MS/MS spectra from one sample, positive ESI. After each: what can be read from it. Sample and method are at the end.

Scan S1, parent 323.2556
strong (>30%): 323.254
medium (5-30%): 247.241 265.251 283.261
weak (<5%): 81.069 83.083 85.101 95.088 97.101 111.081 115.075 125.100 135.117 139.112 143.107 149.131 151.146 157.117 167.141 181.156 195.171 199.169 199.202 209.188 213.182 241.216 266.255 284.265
Ion formula probably C18H36NaO3+. (p = 0.85). RT = 5.0 min.
Peak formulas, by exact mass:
- 81.069 C6H9+
- 85.101 C6H13+
- 97.101 C7H13+
- 111.081 C7H11O+
- 115.075 C6H11O2+
- 135.117 C10H15+
- 139.112 C9H15O+
- 143.107 C8H15O2+
- 149.131 C11H17+
- 167.141 C9H20NaO+
- 181.156 C10H22NaO+
- 195.171 C11H24NaO+
- 199.169 C12H23O2+
- 241.216 C15H29O2+ loss of C3H7NaO
- 247.241 C18H31+ loss of H5NaO3
- 265.251 C18H33O+ loss of H3NaO2
- 323.254 C18H36NaO3+ precursor

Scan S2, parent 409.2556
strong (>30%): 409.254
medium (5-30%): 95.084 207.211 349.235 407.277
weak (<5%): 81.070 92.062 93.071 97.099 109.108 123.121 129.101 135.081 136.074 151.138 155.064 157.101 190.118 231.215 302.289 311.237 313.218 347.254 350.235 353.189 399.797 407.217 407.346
Mass differences fit C2H4O2 to 349.235. Small ions: 157.101 C12H13+, 81.070 C6H9+. No formula scored well. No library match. RT = 5.3 min

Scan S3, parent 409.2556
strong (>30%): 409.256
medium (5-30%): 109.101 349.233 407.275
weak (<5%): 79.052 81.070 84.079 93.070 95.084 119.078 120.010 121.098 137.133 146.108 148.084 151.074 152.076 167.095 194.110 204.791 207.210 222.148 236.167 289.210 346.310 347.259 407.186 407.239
Ion formula probably C21H38NaO6+. (p = 0.61). RT = 5.3 min.
Peak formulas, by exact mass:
- 81.070 C6H9+
- 93.070 C7H9+
- 95.084 C7H11+
- 109.101 C8H13+
- 151.074 C7H12NaO2+
- 207.210 C15H27+
- 349.233 C19H34NaO4+ loss of C2H4O2
- 409.256 C21H38NaO6+ precursor

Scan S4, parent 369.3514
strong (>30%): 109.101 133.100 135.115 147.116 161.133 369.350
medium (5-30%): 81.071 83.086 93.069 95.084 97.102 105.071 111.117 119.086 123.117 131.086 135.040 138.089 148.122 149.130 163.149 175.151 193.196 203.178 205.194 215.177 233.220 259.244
The ion is C27H45+. RT = 5.3 min

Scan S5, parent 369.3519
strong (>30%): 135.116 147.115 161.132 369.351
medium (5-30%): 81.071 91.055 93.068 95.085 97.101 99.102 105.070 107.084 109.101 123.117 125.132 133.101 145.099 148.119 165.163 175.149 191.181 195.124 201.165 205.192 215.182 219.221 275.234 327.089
Ion formula probably C27H45+. RT = 5.3 min

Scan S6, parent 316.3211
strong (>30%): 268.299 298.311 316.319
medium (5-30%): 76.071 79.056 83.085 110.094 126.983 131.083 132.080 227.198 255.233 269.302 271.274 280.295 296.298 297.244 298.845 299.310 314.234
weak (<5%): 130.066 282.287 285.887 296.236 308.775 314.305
Ion formula probably C19H42NO2+. A better scan would help confirm this. RT = 5.5 min

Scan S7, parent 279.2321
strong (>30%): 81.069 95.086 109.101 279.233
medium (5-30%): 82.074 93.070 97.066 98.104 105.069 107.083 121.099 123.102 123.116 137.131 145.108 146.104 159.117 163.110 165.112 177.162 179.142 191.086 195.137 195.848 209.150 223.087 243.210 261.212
Mass differences fit 2 H2O to 243.210. Small ions: 123.116 C9H15+, 109.101 C8H13+, 105.069 C8H9+, 93.070 C7H9+. No formula scored well. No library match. RT = 5.7 min

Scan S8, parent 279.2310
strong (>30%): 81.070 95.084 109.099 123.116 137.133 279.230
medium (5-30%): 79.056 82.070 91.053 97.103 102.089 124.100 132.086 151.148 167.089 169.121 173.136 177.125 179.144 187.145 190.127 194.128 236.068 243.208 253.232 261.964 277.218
The ion is C18H31O2+. RT = 5.7 min

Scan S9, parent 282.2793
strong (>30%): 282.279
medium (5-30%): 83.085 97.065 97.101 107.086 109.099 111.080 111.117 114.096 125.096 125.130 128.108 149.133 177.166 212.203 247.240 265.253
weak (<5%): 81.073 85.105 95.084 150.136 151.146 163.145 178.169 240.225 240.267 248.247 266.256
Ion C18H36NO+, likely [M+H]+ of C18H35NO; structure open. RT = 5.9 min

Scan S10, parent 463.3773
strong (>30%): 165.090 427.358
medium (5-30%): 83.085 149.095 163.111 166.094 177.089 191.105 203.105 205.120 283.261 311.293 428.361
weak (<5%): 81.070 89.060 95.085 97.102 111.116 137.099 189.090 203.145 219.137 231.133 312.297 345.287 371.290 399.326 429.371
Ion C29H51O4+, likely [M+H]+ of C29H50O4; structure open. RT = 6.0 min

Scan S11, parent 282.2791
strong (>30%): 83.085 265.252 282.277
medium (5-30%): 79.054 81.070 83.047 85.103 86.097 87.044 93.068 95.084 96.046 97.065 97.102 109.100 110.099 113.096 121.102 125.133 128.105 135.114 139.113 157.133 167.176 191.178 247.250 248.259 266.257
The ion is C18H36NO+. RT = 6.0 min

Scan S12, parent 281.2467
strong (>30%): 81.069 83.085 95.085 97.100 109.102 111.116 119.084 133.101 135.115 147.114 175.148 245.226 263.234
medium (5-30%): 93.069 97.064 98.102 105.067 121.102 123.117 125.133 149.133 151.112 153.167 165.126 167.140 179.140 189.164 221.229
Ion C18H33O2+, likely [M+H]+ of C18H32O2; structure open. Class: Fatty Acyls. (p = 0.80). RT = 6.1 min.
Peak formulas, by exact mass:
- 81.069 C6H9+
- 83.085 C6H11+
- 93.069 C7H9+
- 95.085 C7H11+
- 97.064 C6H9O+
- 97.100 C7H13+
- 111.116 C8H15+
- 123.117 C9H15+
- 133.101 C10H13+
- 135.115 C10H15+
- 149.133 C11H17+
- 151.112 C10H15O+
- 165.126 C11H17O+
- 245.226 C18H29+ loss of 2 H2O

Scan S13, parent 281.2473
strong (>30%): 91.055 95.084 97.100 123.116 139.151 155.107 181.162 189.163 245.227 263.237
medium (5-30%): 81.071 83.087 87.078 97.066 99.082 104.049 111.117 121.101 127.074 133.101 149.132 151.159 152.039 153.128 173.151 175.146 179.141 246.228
The ion is C18H33O2+. Much of the strong signal is not assigned to this ion. RT = 6.2 min

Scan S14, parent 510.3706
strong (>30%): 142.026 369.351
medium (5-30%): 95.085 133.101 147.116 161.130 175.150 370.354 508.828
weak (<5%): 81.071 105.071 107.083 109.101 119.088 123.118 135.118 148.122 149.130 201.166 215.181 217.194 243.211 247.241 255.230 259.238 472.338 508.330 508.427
Likely CC(C)CCCC(C)C1CCC2C3CC=C4CC(OP(=O)(O)OCCN)CCC4(C)C3CCC12C or a close isomer (C29H52NO4P, [M+H]+). Class: Steroids and steroid derivatives. (p = 0.75). RT = 6.2 min.
Peak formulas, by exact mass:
- 81.071 C6H9+
- 95.085 C7H11+
- 109.101 C8H13+
- 133.101 C10H13+
- 142.026 C2H9NO4P+
- 147.116 C11H15+
- 243.211 C18H27+
- 247.241 C18H31+
- 369.351 C27H45+
Structure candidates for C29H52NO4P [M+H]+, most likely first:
- CC(C)CCCC(C)C1CCC2C3CC=C4CC(OP(=O)(O)OCCN)CCC4(C)C3CCC12C, p=0.35
- none of these, p=0.65

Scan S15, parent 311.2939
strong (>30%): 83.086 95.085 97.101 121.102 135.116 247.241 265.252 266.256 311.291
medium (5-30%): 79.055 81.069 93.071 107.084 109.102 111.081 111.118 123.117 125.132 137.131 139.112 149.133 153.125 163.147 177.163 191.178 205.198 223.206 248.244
Mass differences fit C2H6O to 265.252. Tentative formulas, best first: C20H39O2+ (score 0.72, explains 62%). Top candidate: [M+H]+ of C20H38O2. If C20H39O2+: fragment formulas: 265.252 C18H33O+, 247.241 C18H31+, 223.206 C15H27O+, 163.147 C12H19+, 149.133 C11H17+, 139.112 C9H15O+, 135.116 C10H15+, 125.132 C9H17+, 123.117 C9H15+, 111.118 C8H15+, 111.081 C7H11O+, 97.101 C7H13+, 95.085 C7H11+, 83.086 C6H11+, 81.069 C6H9+. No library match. RT = 6.3 min

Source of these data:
Source: Homo sapiens
MS platform: maXis
Material: feces (swab extract)
Extract: 90% ethanol-water
Dataset: AMG Veg 500 09222016
